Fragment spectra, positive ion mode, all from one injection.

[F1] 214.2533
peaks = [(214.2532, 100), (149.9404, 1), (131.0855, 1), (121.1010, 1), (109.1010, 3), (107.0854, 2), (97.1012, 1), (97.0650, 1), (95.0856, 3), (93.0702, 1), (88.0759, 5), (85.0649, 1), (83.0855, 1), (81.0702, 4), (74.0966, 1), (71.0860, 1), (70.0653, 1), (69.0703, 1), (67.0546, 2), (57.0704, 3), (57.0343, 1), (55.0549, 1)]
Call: C14H32N+; most likely C14H31N as [M+H]+. No structure assigned. It comes off at 4.8 min.

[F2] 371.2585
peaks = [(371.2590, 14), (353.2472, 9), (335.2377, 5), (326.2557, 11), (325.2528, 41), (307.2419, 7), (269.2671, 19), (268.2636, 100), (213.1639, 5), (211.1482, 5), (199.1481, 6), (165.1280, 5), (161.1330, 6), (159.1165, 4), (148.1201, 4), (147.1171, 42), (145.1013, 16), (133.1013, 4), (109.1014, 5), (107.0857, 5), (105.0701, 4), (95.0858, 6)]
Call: The ion is C24H35O3+. Some main peaks are unassigned, so the spectrum may be mixed. It comes off at 4.8 min.

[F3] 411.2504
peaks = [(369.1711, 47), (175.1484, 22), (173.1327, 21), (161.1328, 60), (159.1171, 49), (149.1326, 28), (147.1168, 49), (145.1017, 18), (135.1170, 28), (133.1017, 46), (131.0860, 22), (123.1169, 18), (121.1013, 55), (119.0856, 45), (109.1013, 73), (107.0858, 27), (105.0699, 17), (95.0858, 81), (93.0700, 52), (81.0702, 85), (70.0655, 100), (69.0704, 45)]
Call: Small ions: 173.1327 C13H17+, 161.1328 C12H17+, 159.1171 C12H15+, 149.1326 C11H17+, 147.1168 C11H15+, 145.1017 C11H13+, 135.1170 C10H15+, 133.1017 C10H13+, 131.0860 C10H11+, 123.1169 C9H15+, 121.1013 C9H13+, 119.0856 C9H11+, 109.1013 C8H13+, 107.0858 C8H11+, 105.0699 C8H9+, 95.0858 C7H11+, 93.0700 C7H9+, 81.0702 C6H9+, 70.0655 C4H8N+, 69.0704 C5H9+. Formula candidates: C21H35N2O6+ (95% of fragment height). It comes off at 4.8 min.

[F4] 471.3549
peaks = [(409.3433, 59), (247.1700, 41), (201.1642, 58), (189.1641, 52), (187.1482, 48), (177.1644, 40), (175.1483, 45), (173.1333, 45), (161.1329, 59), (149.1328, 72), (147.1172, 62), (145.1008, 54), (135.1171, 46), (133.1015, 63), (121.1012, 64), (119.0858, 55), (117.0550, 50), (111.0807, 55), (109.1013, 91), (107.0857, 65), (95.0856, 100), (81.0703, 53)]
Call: Small ions: 173.1333 C13H17+, 161.1329 C12H17+, 149.1328 C11H17+, 147.1172 C11H15+, 145.1008 C11H13+, 135.1171 C10H15+, 133.1015 C10H13+, 121.1012 C9H13+, 119.0858 C9H11+, 117.0550 C5H9O3+, 109.1013 C8H13+, 107.0857 C8H11+, 95.0856 C7H11+, 81.0703 C6H9+. Formula candidates: C24H47N4O5+ (100% of fragment height). It comes off at 4.8 min.

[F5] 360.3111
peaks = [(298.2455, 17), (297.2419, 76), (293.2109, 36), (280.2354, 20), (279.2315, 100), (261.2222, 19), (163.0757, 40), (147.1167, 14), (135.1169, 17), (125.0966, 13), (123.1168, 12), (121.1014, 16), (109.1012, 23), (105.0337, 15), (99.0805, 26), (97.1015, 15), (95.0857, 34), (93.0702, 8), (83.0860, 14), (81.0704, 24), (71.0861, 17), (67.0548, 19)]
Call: C20H42NO4+; most likely C20H38O4 as [M+NH4]+. No structure assigned. Confidence 0.77. It comes off at 4.9 min.
Peak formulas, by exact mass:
  67.0548 = C5H7+
  71.0861 = C5H11+
  81.0704 = C6H9+
  83.0860 = C6H11+
  93.0702 = C7H9+
  95.0857 = C7H11+
  97.1015 = C7H13+
  99.0805 = C6H11O+
  105.0337 = C7H5O+
  109.1012 = C8H13+
  121.1014 = C9H13+
  123.1168 = C9H15+
  125.0966 = C8H13O+
  135.1169 = C10H15+
  147.1167 = C11H15+
  261.2222 = C18H29O+ (loss of C2H13NO3)
  279.2315 = C18H31O2+ (loss of C2H11NO2)
  297.2419 = C18H33O3+ (loss of C2H9NO)

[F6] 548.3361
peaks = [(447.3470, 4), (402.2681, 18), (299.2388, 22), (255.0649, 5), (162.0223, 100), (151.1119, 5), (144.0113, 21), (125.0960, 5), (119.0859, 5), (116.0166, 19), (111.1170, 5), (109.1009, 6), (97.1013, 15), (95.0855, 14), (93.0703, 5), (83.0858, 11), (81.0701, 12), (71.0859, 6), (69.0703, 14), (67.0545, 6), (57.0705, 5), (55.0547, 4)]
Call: Small ions: 109.1009 C8H13+, 97.1013 C7H13+, 95.0855 C7H11+, 93.0703 C7H9+, 83.0858 C6H11+, 81.0701 C6H9+, 71.0859 C5H11+, 69.0703 C5H9+, 67.0545 C5H7+, 57.0705 C4H9+. It comes off at 4.9 min.

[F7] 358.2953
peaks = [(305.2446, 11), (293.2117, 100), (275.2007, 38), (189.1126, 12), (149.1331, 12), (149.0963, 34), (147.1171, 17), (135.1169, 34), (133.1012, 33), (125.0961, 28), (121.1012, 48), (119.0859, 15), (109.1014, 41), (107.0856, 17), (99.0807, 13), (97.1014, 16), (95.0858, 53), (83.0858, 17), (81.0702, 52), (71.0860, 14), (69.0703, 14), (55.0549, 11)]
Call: Ion formula probably C20H40NO4+. Confidence 0.50. It comes off at 4.9 min.
Peak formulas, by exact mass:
  55.0549 = C4H7+
  69.0703 = C5H9+
  71.0860 = C5H11+
  81.0702 = C6H9+
  83.0858 = C6H11+
  95.0858 = C7H11+
  97.1014 = C7H13+
  99.0807 = C6H11O+
  107.0856 = C8H11+
  109.1014 = C8H13+
  119.0859 = C9H11+
  121.1012 = C9H13+
  125.0961 = C8H13O+
  133.1012 = C10H13+
  135.1169 = C10H15+
  147.1171 = C11H15+
  149.0963 = C10H13O+
  149.1331 = C11H17+
  189.1126 = C9H17O4+ (loss of C11H23N)

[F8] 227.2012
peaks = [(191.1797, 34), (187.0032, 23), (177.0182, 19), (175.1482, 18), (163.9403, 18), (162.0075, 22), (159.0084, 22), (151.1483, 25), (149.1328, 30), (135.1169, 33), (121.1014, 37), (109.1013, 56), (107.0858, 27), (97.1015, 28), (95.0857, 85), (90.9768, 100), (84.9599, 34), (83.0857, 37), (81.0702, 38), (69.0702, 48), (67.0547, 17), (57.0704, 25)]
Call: C14H27O2+; most likely C14H26O2 as [M+H]+. No structure assigned. Confidence 0.95. It comes off at 4.9 min.
Peak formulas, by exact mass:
  57.0704 = C4H9+ (loss of C10H18O2)
  67.0547 = C5H7+ (loss of C9H20O2)
  69.0702 = C5H9+ (loss of C9H18O2)
  81.0702 = C6H9+ (loss of C8H18O2)
  83.0857 = C6H11+ (loss of C8H16O2)
  95.0857 = C7H11+ (loss of C7H16O2)
  97.1015 = C7H13+ (loss of C7H14O2)
  107.0858 = C8H11+ (loss of C6H16O2)
  109.1013 = C8H13+ (loss of C6H14O2)
  121.1014 = C9H13+ (loss of C5H14O2)
  149.1328 = C11H17+ (loss of C3H10O2)
  151.1483 = C11H19+ (loss of C3H8O2)
  175.1482 = C13H19+ (loss of CH8O2)
  191.1797 = C14H23+ (loss of 2 H2O)

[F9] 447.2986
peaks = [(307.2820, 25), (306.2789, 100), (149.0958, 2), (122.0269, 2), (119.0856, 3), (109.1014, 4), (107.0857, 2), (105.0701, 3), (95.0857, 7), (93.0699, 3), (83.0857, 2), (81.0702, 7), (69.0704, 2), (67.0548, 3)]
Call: Mass differences fit C2H8NO4P to 306.2789. Small ions: 95.0857 C7H11+, 81.0702 C6H9+. It comes off at 4.9 min.

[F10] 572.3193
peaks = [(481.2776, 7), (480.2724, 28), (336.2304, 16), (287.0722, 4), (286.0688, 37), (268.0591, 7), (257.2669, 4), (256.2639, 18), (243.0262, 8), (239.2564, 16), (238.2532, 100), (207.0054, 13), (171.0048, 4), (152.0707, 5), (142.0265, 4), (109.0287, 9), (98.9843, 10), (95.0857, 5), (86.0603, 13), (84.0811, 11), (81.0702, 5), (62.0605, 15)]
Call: Formula candidates: C25H51NO11P+ (92% of fragment height); C30H47NNaO8+ (92% of fragment height). Assuming C25H51NO11P+: fragment formulas: 480.2724 C22H43NO8P+, 336.2304 C16H35NO4P+, 286.0688 C8H17NO8P+, 268.0591 C8H15NO7P+, 256.2639 C16H34NO+, 243.0262 C6H12O8P+, 238.2532 C16H32N+, 207.0054 C6H8O6P+, 152.0707 C8H10NO2+, 109.0287 C6H5O2+, 98.9843 H4O4P+, 95.0857 C7H11+, 86.0603 C4H8NO+, 84.0811 C5H10N+, 81.0702 C6H9+, 62.0605 C2H8NO+. It comes off at 4.9 min.

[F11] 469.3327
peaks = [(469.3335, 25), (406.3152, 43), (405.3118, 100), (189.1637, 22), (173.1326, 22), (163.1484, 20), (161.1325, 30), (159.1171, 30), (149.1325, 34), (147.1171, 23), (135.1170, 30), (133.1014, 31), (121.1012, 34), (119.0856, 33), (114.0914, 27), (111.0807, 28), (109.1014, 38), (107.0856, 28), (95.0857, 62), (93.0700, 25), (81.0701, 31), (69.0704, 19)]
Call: Small ions: 173.1326 C13H17+, 163.1484 C12H19+, 161.1325 C12H17+, 159.1171 C12H15+, 149.1325 C11H17+, 147.1171 C11H15+, 135.1170 C10H15+, 133.1014 C10H13+, 121.1012 C9H13+, 119.0856 C9H11+, 109.1014 C8H13+, 107.0856 C8H11+, 95.0857 C7H11+, 93.0700 C7H9+, 81.0701 C6H9+, 69.0704 C5H9+. It comes off at 4.9 min.

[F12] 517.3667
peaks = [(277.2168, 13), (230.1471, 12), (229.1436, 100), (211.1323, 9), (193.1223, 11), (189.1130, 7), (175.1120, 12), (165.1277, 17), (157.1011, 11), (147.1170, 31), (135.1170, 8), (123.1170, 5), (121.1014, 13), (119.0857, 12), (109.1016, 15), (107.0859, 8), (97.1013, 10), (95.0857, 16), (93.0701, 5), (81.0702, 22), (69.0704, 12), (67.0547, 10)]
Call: Small ions: 157.1011 C12H13+, 147.1170 C11H15+, 135.1170 C10H15+, 123.1170 C9H15+, 121.1014 C9H13+, 119.0857 C9H11+, 109.1016 C8H13+, 107.0859 C8H11+, 97.1013 C7H13+, 95.0857 C7H11+, 93.0701 C7H9+, 81.0702 C6H9+, 69.0704 C5H9+, 67.0547 C5H7+. It comes off at 4.9 min.

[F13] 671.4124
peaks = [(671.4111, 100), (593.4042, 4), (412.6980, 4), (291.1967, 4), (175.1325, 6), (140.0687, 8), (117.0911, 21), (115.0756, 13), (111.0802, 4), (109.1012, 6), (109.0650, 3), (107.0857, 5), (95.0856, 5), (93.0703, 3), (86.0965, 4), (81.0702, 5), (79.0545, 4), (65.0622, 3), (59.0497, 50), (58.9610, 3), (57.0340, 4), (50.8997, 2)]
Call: C37H60NaO9+; most likely C37H60O9 as [M+Na]+. No structure assigned. Another ion of the same compound would help confirm this. Confidence 0.77. It comes off at 4.9 min.
Peak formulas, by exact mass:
  57.0340 = C3H5O+
  59.0497 = C3H7O+
  79.0545 = C6H7+
  81.0702 = C6H9+
  93.0703 = C7H9+
  95.0856 = C7H11+
  107.0857 = C8H11+
  109.0650 = C7H9O+
  109.1012 = C8H13+
  111.0802 = C7H11O+
  115.0756 = C6H11O2+
  117.0911 = C6H13O2+
  175.1325 = C9H19O3+
  291.1967 = C18H27O3+
  671.4111 = C37H60NaO9+ (precursor)

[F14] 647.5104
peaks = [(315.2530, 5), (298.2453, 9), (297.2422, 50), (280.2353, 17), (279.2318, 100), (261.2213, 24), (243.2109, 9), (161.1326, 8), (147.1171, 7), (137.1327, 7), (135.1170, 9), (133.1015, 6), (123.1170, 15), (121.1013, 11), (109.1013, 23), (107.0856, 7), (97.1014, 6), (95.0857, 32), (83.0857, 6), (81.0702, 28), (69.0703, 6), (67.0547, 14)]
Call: Ion formula probably C36H71O9+. Another ion of the same compound would help confirm this. Confidence 0.69. It comes off at 4.9 min.
Peak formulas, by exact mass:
  67.0547 = C5H7+
  69.0703 = C5H9+
  81.0702 = C6H9+
  83.0857 = C6H11+
  95.0857 = C7H11+
  97.1014 = C7H13+
  107.0856 = C8H11+
  109.1013 = C8H13+
  121.1013 = C9H13+
  123.1170 = C9H15+
  133.1015 = C10H13+
  135.1170 = C10H15+
  137.1327 = C10H17+
  147.1171 = C11H15+
  161.1326 = C12H17+
  243.2109 = C18H27+
  261.2213 = C18H29O+
  279.2318 = C18H31O2+
  297.2422 = C18H33O3+
  315.2530 = C18H35O4+

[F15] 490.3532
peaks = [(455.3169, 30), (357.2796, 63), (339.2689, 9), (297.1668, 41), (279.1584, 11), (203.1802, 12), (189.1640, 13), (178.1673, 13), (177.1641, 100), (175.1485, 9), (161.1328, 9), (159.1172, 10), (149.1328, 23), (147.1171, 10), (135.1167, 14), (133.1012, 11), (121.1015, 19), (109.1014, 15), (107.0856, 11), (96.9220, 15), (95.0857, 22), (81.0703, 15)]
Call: C29H48NO5+; most likely C29H44O5 as [M+NH4]+. No structure assigned. Confidence 0.86. It comes off at 5.0 min.
Peak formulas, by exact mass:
  81.0703 = C6H9+
  95.0857 = C7H11+
  107.0856 = C8H11+
  109.1014 = C8H13+
  121.1015 = C9H13+
  133.1012 = C10H13+
  135.1167 = C10H15+
  147.1171 = C11H15+
  149.1328 = C11H17+
  159.1172 = C12H15+
  161.1328 = C12H17+
  175.1485 = C13H19+
  177.1641 = C13H21+
  189.1640 = C14H21+
  203.1802 = C15H23+
  279.1584 = C16H23O4+
  339.2689 = C24H35O+ (loss of C5H13NO4)
  357.2796 = C24H37O2+ (loss of C5H11NO3)
  455.3169 = C29H43O4+ (loss of H2O + NH3)

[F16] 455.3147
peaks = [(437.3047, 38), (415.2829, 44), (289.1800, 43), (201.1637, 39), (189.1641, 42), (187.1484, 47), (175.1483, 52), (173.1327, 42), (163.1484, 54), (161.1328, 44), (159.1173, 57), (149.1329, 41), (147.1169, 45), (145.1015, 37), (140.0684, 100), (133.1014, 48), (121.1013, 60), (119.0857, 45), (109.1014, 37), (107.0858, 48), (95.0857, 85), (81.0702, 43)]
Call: The ion is C29H43O4+. Confidence 1.00. It comes off at 5.0 min.
Peak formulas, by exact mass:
  81.0702 = C6H9+
  95.0857 = C7H11+
  107.0858 = C8H11+
  109.1014 = C8H13+
  119.0857 = C9H11+
  121.1013 = C9H13+
  133.1014 = C10H13+
  145.1015 = C11H13+
  147.1169 = C11H15+
  149.1329 = C11H17+
  159.1173 = C12H15+
  161.1328 = C12H17+
  163.1484 = C12H19+
  173.1327 = C13H17+
  175.1483 = C13H19+
  187.1484 = C14H19+
  189.1641 = C14H21+
  201.1637 = C15H21+
  289.1800 = C18H25O3+ (loss of C11H18O)
  415.2829 = C26H39O4+ (loss of C3H4)
  437.3047 = C29H41O3+ (loss of H2O)

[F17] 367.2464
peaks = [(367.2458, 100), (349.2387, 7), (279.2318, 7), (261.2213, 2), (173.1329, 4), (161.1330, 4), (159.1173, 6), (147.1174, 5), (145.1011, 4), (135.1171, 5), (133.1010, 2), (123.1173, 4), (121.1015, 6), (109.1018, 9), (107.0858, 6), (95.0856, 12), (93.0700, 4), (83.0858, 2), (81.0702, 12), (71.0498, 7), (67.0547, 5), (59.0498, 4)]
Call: C19H36NaO5+; most likely C19H36O5 as [M+Na]+. No structure assigned. Another ion of the same compound would help confirm this. Confidence 0.90. It comes off at 5.0 min.
Peak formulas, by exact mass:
  59.0498 = C3H7O+
  67.0547 = C5H7+
  71.0498 = C4H7O+
  81.0702 = C6H9+
  83.0858 = C6H11+
  93.0700 = C7H9+
  95.0856 = C7H11+
  107.0858 = C8H11+
  109.1018 = C8H13+
  121.1015 = C9H13+
  123.1173 = C9H15+
  133.1010 = C10H13+
  135.1171 = C10H15+
  145.1011 = C11H13+
  147.1174 = C11H15+
  159.1173 = C12H15+
  161.1330 = C12H17+
  173.1329 = C13H17+ (loss of C6H19NaO5)
  261.2213 = C18H29O+ (loss of CH7NaO4)
  279.2318 = C18H31O2+ (loss of CH5NaO3)
  367.2458 = C19H36NaO5+ (precursor)

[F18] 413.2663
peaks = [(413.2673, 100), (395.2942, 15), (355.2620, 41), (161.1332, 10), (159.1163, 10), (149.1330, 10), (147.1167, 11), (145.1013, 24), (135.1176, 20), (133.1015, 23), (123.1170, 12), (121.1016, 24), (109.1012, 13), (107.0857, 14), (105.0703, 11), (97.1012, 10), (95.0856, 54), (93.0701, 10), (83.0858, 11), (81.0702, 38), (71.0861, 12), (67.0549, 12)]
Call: Small ions: 161.1332 C12H17+, 159.1163 C12H15+, 149.1330 C11H17+, 147.1167 C11H15+, 145.1013 C11H13+, 135.1176 C10H15+, 133.1015 C10H13+, 123.1170 C9H15+, 121.1016 C9H13+, 109.1012 C8H13+, 107.0857 C8H11+, 105.0703 C8H9+, 97.1012 C7H13+, 95.0856 C7H11+, 93.0701 C7H9+, 83.0858 C6H11+, 81.0702 C6H9+, 71.0861 C5H11+, 67.0549 C5H7+. It comes off at 5.0 min.

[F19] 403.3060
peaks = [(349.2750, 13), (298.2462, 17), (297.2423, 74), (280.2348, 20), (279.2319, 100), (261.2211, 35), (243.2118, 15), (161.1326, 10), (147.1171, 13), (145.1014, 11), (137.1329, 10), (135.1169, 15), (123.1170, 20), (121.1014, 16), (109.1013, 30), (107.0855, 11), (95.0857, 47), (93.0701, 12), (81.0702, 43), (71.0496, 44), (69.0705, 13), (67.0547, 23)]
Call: C22H43O6+; most likely C22H42O6 as [M+H]+. No structure assigned. Confidence 0.81. It comes off at 5.0 min.
Peak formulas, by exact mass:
  67.0547 = C5H7+
  69.0705 = C5H9+
  71.0496 = C4H7O+
  81.0702 = C6H9+
  93.0701 = C7H9+
  95.0857 = C7H11+
  107.0855 = C8H11+
  109.1013 = C8H13+
  121.1014 = C9H13+
  123.1170 = C9H15+
  135.1169 = C10H15+
  137.1329 = C10H17+
  145.1014 = C11H13+
  147.1171 = C11H15+
  161.1326 = C12H17+
  297.2423 = C18H33O3+ (loss of C4H10O3)
  349.2750 = C22H37O3+ (loss of 3 H2O)

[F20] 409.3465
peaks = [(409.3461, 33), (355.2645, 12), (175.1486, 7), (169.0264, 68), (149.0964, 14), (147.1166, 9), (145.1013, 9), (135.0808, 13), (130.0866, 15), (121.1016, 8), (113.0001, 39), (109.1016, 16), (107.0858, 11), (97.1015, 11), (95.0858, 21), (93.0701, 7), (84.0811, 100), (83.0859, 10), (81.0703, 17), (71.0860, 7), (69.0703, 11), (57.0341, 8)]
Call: Small ions: 147.1166 C11H15+, 145.1013 C11H13+, 135.0808 C9H11O+, 121.1016 C9H13+, 109.1016 C8H13+, 107.0858 C8H11+, 97.1015 C7H13+, 95.0858 C7H11+, 93.0701 C7H9+, 84.0811 C5H10N+, 83.0859 C6H11+, 81.0703 C6H9+, 71.0860 C5H11+, 69.0703 C5H9+, 57.0341 C3H5O+. It comes off at 5.0 min.

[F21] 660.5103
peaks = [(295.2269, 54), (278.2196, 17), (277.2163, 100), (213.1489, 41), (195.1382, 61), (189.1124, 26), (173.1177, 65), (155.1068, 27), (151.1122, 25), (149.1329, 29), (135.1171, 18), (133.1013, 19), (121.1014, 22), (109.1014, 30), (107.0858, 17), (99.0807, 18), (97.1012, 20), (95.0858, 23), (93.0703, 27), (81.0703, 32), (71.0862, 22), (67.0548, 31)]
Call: Small ions: 151.1122 C10H15O+, 149.1329 C11H17+, 135.1171 C10H15+, 133.1013 C10H13+, 121.1014 C9H13+, 109.1014 C8H13+, 107.0858 C8H11+, 97.1012 C7H13+, 95.0858 C7H11+, 93.0703 C7H9+, 81.0703 C6H9+, 71.0862 C5H11+, 67.0548 C5H7+. Formula candidates: C40H71NO4P+ (100% of fragment height). It comes off at 5.0 min.

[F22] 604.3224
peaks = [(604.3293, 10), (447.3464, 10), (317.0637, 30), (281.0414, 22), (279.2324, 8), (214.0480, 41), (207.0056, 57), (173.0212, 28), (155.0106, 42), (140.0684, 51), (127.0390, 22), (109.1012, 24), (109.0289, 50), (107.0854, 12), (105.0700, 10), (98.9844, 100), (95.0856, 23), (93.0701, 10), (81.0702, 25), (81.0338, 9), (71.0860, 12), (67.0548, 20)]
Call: C34H47NNaO7+; most likely C34H47NO7 as [M+Na]+. No structure assigned. This scan alone may not settle the call. Confidence 0.74. It comes off at 5.0 min.
Peak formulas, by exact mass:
  67.0548 = C5H7+
  71.0860 = C5H11+
  81.0338 = C5H5O+
  81.0702 = C6H9+
  93.0701 = C7H9+
  95.0856 = C7H11+
  105.0700 = C8H9+
  107.0854 = C8H11+
  109.0289 = C6H5O2+
  109.1012 = C8H13+
  127.0390 = C6H7O3+
  140.0684 = C5H11NNaO2+
  173.0212 = C8H6NaO3+
  214.0480 = C10H9NNaO3+
  279.2324 = C18H31O2+
  281.0414 = C14H10NaO5+
  317.0637 = C14H14NaO7+
  604.3293 = C34H47NNaO7+ (precursor)
Structure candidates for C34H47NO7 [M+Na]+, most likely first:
  CC(CCC(=O)O)C1CCC2C3C(O)CC4CC(OC(=O)CC5C(=O)Nc6ccccc65)CCC4(C)C3CC(O)C12C (in silico) (0.14)
  none of these (0.86)

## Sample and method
Organism or sample type: Mus musculus
MS platform: Q Exactive
Study design: Male C57BL/6N mice were exposed to five days of sleep disruption followed by recovery sleep, and fecal metabolomes were compared with control mice at baseline and at days 2 and 4 of recovery. The study asks whether sleep disruption changes the fecal metabolome and microbiome.
Method: C18 UHPLC, Q Exactive, positive mode
Strain: C57BL/6N
Material: feces
Title: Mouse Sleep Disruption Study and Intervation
